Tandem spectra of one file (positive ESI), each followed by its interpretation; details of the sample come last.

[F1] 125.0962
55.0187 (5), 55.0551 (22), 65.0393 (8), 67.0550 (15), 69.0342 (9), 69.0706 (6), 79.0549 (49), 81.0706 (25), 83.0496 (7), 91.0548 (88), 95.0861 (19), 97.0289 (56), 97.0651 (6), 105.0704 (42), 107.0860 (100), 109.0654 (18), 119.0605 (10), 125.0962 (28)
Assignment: C8H13O+; most likely C8H12O as [M+H]+. No structure assigned. Confidence 0.84. Collision energy 27.5.
Fragment ions: 125.0962 C8H13O+ precursor; 109.0654 C7H9O+; 107.0860 C8H11+; 97.0651 C6H9O+; 95.0861 C7H11+; 91.0548 C7H7+; 83.0496 C5H7O+; 81.0706 C6H9+; 79.0549 C6H7+; 69.0706 C5H9+; 69.0342 C4H5O+; 67.0550 C5H7+; 65.0393 C5H5+; 55.0551 C4H7+; 55.0187 C3H3O+

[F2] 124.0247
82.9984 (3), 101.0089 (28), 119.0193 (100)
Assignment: Probably not a sample metabolite as such: magnesium adduct ion, MgC4H6NO2+. Confidence 0.91. Collision energy 27.5.

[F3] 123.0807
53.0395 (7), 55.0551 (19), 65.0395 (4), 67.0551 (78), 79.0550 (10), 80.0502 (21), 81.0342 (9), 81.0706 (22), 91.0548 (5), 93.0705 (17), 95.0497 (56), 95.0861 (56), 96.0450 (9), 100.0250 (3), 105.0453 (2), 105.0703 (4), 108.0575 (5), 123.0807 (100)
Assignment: C8H11O+; most likely C8H10O as [M+H]+. No structure assigned. Confidence 0.83. Collision energy 27.5.
Fragment ions: 123.0807 C8H11O+ precursor; 105.0703 C8H9+; 95.0861 C7H11+; 95.0497 C6H7O+; 93.0705 C7H9+; 91.0548 C7H7+; 81.0706 C6H9+; 81.0342 C5H5O+; 79.0550 C6H7+; 67.0551 C5H7+; 65.0395 C5H5+; 55.0551 C4H7+; 53.0395 C4H5+
Possible structures for C8H10O [M+H]+ (probability): 4-Ethylphenol, CCc1ccc(O)cc1 (0.06); 2-Phenylethanol, OCCc1ccccc1 (0.03); 2-Ethylphenol, CCc1ccccc1O (0.03); not listed (0.88)

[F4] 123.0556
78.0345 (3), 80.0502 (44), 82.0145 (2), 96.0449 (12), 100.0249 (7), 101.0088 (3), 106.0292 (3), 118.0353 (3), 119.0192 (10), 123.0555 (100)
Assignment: [M+H]+ of C6H6N2O, probably Nicotinamide, NC(=O)c1cccnc1. Class: Pyridines and derivatives. Confidence 0.87. Collision energy 27.5.
Fragment ions: 123.0555 C6H7N2O+ precursor; 106.0292 C6H4NO+; 96.0449 C5H6NO+; 80.0502 C5H6N+; 78.0345 C5H4N+
Possible structures for C6H6N2O [M+H]+ (probability): Nicotinamide, NC(=O)c1cccnc1 (0.87); 4H-pyridine-4-carboxamide, NC(=O)C1C=C=NC=C1 (0.05); not listed (0.08)

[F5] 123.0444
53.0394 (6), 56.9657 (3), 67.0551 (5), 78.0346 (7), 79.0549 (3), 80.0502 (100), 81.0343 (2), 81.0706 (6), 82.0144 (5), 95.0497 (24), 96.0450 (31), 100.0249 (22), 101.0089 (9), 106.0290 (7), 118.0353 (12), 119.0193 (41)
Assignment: C7H7O2+; most likely C7H6O2 as [M+H]+. No structure assigned. Collision energy 27.5.

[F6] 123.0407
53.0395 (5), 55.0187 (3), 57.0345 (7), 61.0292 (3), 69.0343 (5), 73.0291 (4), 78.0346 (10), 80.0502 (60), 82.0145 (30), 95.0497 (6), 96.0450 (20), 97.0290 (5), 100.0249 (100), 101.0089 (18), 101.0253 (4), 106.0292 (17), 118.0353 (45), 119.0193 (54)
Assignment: Probably not a sample metabolite as such: magnesium adduct ion, MgC4H7N2O+. Confidence 0.82. Collision energy 27.5.

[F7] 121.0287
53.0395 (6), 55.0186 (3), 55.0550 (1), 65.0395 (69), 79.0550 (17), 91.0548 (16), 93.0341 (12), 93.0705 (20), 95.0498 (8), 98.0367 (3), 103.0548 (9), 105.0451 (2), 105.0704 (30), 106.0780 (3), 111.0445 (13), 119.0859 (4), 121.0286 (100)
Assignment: [M+H-H2O]+ of C7H6O3, probably Salicylic acid, O=C(O)c1ccccc1O. Collision energy 27.5.

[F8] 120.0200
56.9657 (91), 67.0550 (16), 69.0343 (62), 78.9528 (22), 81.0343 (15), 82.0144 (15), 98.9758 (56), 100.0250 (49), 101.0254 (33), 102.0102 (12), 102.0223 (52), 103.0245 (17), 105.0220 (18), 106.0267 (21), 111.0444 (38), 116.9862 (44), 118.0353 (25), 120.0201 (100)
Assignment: Losses from the precursor: H2O to 102.0102. No formula scored well. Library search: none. Collision energy 27.5.

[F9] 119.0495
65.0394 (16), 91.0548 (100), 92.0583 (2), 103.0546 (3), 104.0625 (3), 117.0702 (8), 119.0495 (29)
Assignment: Composition C8H7O+; not identified further. Confidence 1.00. Collision energy 27.5.
Fragment ions: 119.0495 C8H7O+ precursor; 91.0548 C7H7+; 65.0394 C5H5+
Possible structures (probability): Phenylacetic acid, O=C(O)Cc1ccccc1 as [M+H-H2O]+ (0.30); 4-ethenylidenecyclohexa-2,5-dien-1-one, C=C=C1C=CC(=O)C=C1 as [M+H]+ (0.04); not listed (0.66)

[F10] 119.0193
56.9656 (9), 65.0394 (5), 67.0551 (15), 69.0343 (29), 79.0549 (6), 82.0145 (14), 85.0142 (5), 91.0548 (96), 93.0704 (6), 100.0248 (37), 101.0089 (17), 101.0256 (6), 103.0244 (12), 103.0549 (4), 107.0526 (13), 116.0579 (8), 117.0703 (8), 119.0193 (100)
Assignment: Losses from the precursor: H2O to 101.0089. No formula scored well. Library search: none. Collision energy 27.5.

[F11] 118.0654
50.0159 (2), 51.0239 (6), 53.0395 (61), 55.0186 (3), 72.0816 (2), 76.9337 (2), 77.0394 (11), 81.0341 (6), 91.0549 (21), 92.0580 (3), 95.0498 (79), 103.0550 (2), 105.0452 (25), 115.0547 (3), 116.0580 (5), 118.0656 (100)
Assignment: Best ion formula, uncertain: C8H8N+. This spectrum alone may not be enough to confirm it. Collision energy 27.5.

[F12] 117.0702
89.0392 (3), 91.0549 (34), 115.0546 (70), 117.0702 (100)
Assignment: Composition C9H9+; not identified further. Collision energy 27.5.

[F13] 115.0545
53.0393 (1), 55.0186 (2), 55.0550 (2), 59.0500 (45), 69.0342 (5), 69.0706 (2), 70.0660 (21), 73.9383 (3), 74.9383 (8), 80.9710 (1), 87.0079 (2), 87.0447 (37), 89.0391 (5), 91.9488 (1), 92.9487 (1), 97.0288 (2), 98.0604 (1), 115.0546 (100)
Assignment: Small ions: 89.0391 C7H5+. No formula scored well. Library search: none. Collision energy 27.5.

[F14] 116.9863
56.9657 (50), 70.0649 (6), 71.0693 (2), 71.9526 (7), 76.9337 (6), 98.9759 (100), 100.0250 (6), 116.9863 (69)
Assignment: Likely inorganic or metal-containing ion. Confidence 0.80. Collision energy 27.5.

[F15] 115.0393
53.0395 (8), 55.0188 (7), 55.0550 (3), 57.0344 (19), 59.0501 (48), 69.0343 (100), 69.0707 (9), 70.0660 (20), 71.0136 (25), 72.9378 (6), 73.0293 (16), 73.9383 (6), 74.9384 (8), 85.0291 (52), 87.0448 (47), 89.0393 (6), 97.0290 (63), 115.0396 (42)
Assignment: Losses from the precursor: H2O to 97.0290, CO to 87.0448, CH2O to 85.0291, CH2O2 to 69.0343. Small ions: 97.0290 C5H5O2+, 87.0448 C4H7O2+, 85.0291 C4H5O2+. No formula scored well. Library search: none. Collision energy 27.5.

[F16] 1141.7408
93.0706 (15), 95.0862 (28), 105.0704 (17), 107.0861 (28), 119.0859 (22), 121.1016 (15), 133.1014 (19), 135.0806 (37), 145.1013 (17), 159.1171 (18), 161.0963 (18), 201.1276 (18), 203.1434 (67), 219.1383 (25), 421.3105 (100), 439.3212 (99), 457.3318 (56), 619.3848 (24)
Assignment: Small ions: 159.1171 C12H15+, 145.1013 C11H13+, 135.0806 C9H11O+, 133.1014 C10H13+, 121.1016 C9H13+, 119.0859 C9H11+, 107.0861 C8H11+, 105.0704 C8H9+, 95.0862 C7H11+, 93.0706 C7H9+. No formula scored well. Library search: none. Collision energy 27.5.

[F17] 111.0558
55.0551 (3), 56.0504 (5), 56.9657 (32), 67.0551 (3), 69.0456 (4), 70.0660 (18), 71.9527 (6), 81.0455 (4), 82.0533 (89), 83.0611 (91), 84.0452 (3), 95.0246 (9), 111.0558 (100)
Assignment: [M+H]+ of C5H6N2O, probably Imidazole-4-acetaldehyde, O=CCc1c[nH]cn1. Class: Azoles. Confidence 0.80. Collision energy 27.5.
Fragment ions: 111.0558 C5H7N2O+ precursor; 95.0246 C4H3N2O+; 83.0611 C4H7N2+; 81.0455 C4H5N2+; 56.0504 C3H6N+
Possible structures for C5H6N2O [M+H]+ (probability): Imidazole-4-acetaldehyde, O=CCc1c[nH]cn1 (0.80); not listed (0.20)

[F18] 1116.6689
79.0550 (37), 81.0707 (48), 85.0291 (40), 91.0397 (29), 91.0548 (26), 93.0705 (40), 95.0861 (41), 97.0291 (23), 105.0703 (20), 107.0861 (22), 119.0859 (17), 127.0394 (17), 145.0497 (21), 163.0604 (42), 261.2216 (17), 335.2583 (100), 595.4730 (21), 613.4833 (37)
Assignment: Small ions: 163.0604 C6H11O5+, 145.0497 C6H9O4+, 127.0394 C6H7O3+, 119.0859 C9H11+, 107.0861 C8H11+, 105.0703 C8H9+, 97.0291 C5H5O2+, 95.0861 C7H11+, 93.0705 C7H9+, 91.0548 C7H7+, 91.0397 C3H7O3+. No formula scored well. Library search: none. Collision energy 27.5.

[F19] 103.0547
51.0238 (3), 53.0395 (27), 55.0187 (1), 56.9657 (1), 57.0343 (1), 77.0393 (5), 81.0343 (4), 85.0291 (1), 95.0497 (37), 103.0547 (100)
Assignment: Best ion formula, uncertain: C8H7+. This spectrum alone may not be enough to confirm it. Collision energy 27.5.

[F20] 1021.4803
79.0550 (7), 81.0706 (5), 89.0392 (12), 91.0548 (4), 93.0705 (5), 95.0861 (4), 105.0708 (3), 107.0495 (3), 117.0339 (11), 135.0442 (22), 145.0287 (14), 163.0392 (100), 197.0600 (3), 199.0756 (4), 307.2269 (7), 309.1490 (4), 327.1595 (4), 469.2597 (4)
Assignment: Small ions: 93.0705 C7H9+, 89.0392 C7H5+. No formula scored well. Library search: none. Collision energy 27.5.

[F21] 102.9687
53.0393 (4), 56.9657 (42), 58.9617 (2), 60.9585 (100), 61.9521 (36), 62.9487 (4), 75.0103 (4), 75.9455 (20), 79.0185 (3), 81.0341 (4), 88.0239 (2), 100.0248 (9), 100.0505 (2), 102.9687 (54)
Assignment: Likely inorganic or metal-containing ion. Confidence 0.80. Collision energy 27.5.

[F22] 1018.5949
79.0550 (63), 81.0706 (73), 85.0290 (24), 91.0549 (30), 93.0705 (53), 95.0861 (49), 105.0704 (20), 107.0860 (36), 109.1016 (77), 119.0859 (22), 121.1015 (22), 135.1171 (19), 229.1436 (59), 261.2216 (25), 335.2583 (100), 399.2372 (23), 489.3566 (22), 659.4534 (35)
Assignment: Best ion formula, uncertain: C51H88NO19+. Confidence 0.63. Collision energy 27.5.
Fragment ions: 659.4534 C39H63O8+; 335.2583 C21H35O3+; 261.2216 C18H29O+; 229.1436 C12H21O4+; 135.1171 C10H15+; 121.1015 C9H13+; 119.0859 C9H11+; 109.1016 C8H13+; 107.0860 C8H11+; 105.0704 C8H9+; 95.0861 C7H11+; 93.0705 C7H9+; 91.0549 C7H7+; 85.0290 C4H5O2+; 81.0706 C6H9+; 79.0550 C6H7+

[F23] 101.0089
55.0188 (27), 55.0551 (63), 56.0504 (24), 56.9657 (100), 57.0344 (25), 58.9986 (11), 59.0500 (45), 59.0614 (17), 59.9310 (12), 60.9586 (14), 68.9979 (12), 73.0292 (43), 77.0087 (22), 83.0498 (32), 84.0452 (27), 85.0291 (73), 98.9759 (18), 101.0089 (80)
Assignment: Losses from the precursor: C2H2O to 58.9986. No formula scored well. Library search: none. Collision energy 27.5.

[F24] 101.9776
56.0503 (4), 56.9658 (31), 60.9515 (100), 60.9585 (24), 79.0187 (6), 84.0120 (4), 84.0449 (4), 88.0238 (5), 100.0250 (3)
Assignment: Likely inorganic or metal-containing ion. Confidence 0.65. Collision energy 27.5.

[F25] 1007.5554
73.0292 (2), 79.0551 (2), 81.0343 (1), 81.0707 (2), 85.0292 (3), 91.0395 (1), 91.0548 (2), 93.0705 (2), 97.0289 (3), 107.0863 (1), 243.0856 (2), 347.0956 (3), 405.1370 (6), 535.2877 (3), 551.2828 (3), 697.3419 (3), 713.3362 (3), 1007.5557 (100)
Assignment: Best ion formula, uncertain: C51H84NaO18+. Confidence 0.64. Collision energy 27.5.
Fragment ions: 1007.5557 C51H84NaO18+ precursor; 713.3362 C33H54NaO15+; 697.3419 C33H54NaO14+; 405.1370 C15H26NaO11+; 347.0956 C12H20NaO10+; 107.0863 C8H11+; 97.0289 C5H5O2+; 93.0705 C7H9+; 91.0548 C7H7+; 91.0395 C3H7O3+; 85.0292 C4H5O2+; 81.0707 C6H9+; 81.0343 C5H5O+; 79.0551 C6H7+; 73.0292 C3H5O2+

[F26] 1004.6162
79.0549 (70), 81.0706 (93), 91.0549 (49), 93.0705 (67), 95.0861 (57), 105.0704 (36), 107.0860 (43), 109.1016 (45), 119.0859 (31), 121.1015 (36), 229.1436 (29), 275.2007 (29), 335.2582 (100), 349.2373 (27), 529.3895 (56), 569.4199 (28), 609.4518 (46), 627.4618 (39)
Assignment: Small ions: 121.1015 C9H13+, 119.0859 C9H11+, 109.1016 C8H13+, 107.0860 C8H11+, 105.0704 C8H9+, 95.0861 C7H11+, 93.0705 C7H9+, 91.0549 C7H7+. No formula scored well. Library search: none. Collision energy 27.5.

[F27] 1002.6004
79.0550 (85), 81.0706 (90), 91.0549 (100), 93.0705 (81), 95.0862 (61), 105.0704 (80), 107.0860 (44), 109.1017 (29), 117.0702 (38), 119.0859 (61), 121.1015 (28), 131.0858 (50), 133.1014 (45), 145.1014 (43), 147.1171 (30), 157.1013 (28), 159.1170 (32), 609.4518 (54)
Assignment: Best ion formula, uncertain: C51H88NO18+. Confidence 0.63. Collision energy 27.5.
Fragment ions: 609.4518 C39H61O5+; 159.1170 C12H15+; 157.1013 C12H13+; 147.1171 C11H15+; 145.1014 C11H13+; 133.1014 C10H13+; 131.0858 C10H11+; 121.1015 C9H13+; 119.0859 C9H11+; 117.0702 C9H9+; 109.1017 C8H13+; 107.0860 C8H11+; 105.0704 C8H9+; 95.0862 C7H11+; 93.0705 C7H9+; 91.0549 C7H7+; 81.0706 C6H9+; 79.0550 C6H7+

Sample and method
Study organism: Perilla frutescens
Mass spectrometer: Q Exactive
Data set: Reference metabolome of Perilla frutescens, several tissues, redundant spectra removed
